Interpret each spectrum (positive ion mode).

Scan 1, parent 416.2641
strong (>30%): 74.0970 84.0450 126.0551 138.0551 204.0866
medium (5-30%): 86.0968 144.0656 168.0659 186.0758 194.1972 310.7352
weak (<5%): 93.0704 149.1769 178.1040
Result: Assigned ions: 204.0866 C8H14NO5+, 138.0551 C7H8NO2+, 126.0551 C6H8NO2+, 74.0970 C4H12N+. Likely formula C21H37NO7 ([M+H]+, ion C21H38NO7+). Class: Organooxygen compounds. Confidence 0.72. Eluted at 6.7 min.

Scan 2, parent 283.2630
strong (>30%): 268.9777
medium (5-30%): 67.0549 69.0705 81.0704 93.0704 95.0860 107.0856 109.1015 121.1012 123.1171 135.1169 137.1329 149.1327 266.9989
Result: Assigned ions: 95.0860 C7H11+, 81.0704 C6H9+. Likely formula C18H34O2 ([M+H]+, ion C18H35O2+). Confidence 0.76. Eluted at 6.7 min.

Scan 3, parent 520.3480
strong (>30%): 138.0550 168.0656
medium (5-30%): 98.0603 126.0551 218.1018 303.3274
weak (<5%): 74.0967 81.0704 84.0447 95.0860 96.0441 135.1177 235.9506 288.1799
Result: Main product ions: 218.1018 C9H16NO5+, 168.0656 C8H10NO3+, 138.0550 C7H8NO2+, 126.0551 C6H8NO2+, 98.0603 C5H8NO+, 81.0704 C6H9+. Ion formula probably C26H50NO9+. Confidence 0.51. Eluted at 6.7 min.

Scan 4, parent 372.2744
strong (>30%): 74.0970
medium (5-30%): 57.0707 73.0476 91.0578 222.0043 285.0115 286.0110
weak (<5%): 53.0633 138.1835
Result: Assigned ions: 74.0970 C4H12N+, 57.0707 C4H9+. Ion formula probably C20H38NO5+. Confidence 0.60. Eluted at 6.7 min.

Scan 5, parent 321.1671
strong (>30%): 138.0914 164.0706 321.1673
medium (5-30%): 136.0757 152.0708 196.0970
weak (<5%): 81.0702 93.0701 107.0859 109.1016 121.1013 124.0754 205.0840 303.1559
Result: Ion formula probably C16H26NaO5+. The call may need more than this one scan. Some main peaks are unassigned, so the spectrum may be mixed. Eluted at 6.7 min.

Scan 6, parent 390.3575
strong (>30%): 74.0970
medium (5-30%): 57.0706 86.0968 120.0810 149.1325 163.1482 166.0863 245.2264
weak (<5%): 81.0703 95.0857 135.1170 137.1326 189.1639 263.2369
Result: Ranked ion formulas (unconfirmed): C22H48NO4+ (74% of fragment height). If C22H48NO4+: assigned ions: 163.1482 C12H19+, 149.1325 C11H17+, 135.1170 C10H15+, 57.0706 C4H9+. Eluted at 6.8 min.

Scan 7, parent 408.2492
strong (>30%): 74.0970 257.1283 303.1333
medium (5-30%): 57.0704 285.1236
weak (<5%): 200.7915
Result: Ion formula probably C21H34N3O5+. This ion alone may not settle the call. Confidence 0.71. Eluted at 6.8 min.

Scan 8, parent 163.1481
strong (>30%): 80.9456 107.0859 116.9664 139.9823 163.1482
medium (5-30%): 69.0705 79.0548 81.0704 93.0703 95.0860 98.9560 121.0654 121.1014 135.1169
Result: Precursor loses C3H6 to 121.1014, C4H8 to 107.0859, C5H8 to 95.0860. Assigned ions: 121.1014 C9H13+, 107.0859 C8H11+, 93.0703 C7H9+. The ion is C12H19+. Eluted at 6.8 min.

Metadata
Source: Calothrix sp. PCC 6303
Instrument: Q Exactive HF
This injection: setting: shaking flask culture; material: culture supernatant; extract: solid phase extraction
Title: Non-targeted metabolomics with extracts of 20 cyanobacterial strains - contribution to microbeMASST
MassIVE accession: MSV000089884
